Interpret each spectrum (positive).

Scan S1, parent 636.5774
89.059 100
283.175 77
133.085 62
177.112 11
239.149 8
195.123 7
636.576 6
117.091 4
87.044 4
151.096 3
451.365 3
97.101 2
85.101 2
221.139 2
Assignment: Tentative composition C36H78NO7+. Confidence 0.68. Eluted at 768 s.
Candidates for C36H74O7 [M+NH4]+, with the chance of each: 0.09 CCCCCCCCCCCCOCCOCCOCCOCCOCCOCCOCCCCCCCCCCCC; 0.08 CCCCCCCCCCCCCCCCCCCCCCCCOCCOCCOCCOCCOCCOCCO (in silico); 0.83 something else
Peak formulas, by exact mass: m/z 195.123 C8H19O5+; m/z 239.149 C10H23O6+; m/z 283.175 C12H27O7+; m/z 636.576 C36H78NO7+ (precursor)

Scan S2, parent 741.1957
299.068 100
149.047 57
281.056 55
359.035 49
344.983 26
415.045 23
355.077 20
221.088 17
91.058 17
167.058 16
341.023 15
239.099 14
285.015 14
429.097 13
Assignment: Likely siloxane background ion. Confidence 0.95. Eluted at 770 s.

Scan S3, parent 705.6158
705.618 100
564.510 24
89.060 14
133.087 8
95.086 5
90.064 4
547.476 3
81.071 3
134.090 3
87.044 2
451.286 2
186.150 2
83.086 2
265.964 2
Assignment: Fragments with one fitting formula: 95.086 C7H11+, 89.060 C4H9O2+, 87.044 C4H7O2+, 83.086 C6H11+, 81.071 C6H9+. Possible markers: 89.060 (polyethylene glycol unit). No confident formula. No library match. Eluted at 773 s.

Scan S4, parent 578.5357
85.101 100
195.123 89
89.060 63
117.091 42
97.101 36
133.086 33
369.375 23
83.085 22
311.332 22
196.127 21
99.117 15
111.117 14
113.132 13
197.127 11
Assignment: Tentative composition C33H72NO6+. Confidence 0.58. Eluted at 792 s.
Candidates for C33H68O6 [M+NH4]+, with the chance of each: 0.14 CCCCCCCCCCCCCCCCCCOCCOCCOCCOCCOCCOCCCCC; 0.04 CCCCCCCCCCCCCCCOCCOCCOCCOCCOCCOCCCCCCCC; 0.03 CCCCCCCCCCCCCOCCOCCOCCOCCOCCOCCCCCCCCCC; 0.79 something else
Peak formulas, by exact mass: m/z 83.085 C6H11+; m/z 85.101 C6H13+; m/z 97.101 C7H13+; m/z 99.117 C7H15+; m/z 111.117 C8H15+; m/z 113.132 C8H17+; m/z 117.091 C6H13O2+; m/z 195.123 C8H19O5+; m/z 311.332 C21H43O+

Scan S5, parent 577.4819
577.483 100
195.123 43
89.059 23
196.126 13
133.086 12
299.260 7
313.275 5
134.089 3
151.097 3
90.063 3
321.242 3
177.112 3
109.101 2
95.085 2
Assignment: Tentative composition C34H66NaO5+. Eluted at 804 s.
Peak formulas, by exact mass: m/z 109.101 C8H13+; m/z 151.097 C6H15O4+; m/z 195.123 C8H19O5+; m/z 299.260 C18H35O3+; m/z 313.275 C19H37O3+; m/z 321.242 C18H34NaO3+; m/z 577.483 C34H66NaO5+ (precursor)

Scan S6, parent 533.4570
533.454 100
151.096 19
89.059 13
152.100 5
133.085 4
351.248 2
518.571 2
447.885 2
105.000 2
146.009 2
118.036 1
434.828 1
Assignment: Tentative composition C32H62NaO4+. Confidence 0.51. Eluted at 819 s.
Peak formulas, by exact mass: m/z 151.096 C6H15O4+; m/z 533.454 C32H62NaO4+ (precursor)

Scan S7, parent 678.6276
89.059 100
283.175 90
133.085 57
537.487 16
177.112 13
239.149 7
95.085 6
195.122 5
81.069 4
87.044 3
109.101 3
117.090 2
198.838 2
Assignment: Fragments with one fitting formula: 95.085 C7H11+, 89.059 C4H9O2+. Possible markers: 89.059 (polyethylene glycol unit). No confident formula. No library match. Eluted at 820 s.

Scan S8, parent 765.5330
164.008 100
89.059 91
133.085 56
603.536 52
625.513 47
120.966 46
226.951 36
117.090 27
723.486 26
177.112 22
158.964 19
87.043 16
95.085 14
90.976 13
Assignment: Ion C38H78NaO13+, likely [M+Na]+ of C38H78O13; structure open. Class: Organooxygen compounds. Another ion of the same compound would help confirm this. Confidence 0.74. Eluted at 835 s.
Peak formulas, by exact mass: m/z 87.043 C4H7O2+; m/z 89.059 C4H9O2+; m/z 95.085 C7H11+; m/z 117.090 C6H13O2+; m/z 723.486 C35H72NaO13+ loss of C3H6

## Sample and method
Instrument: Orbitrap ID-X
Method: Orbitrap ID-X LC-MS/MS
Run type: blank
Dataset: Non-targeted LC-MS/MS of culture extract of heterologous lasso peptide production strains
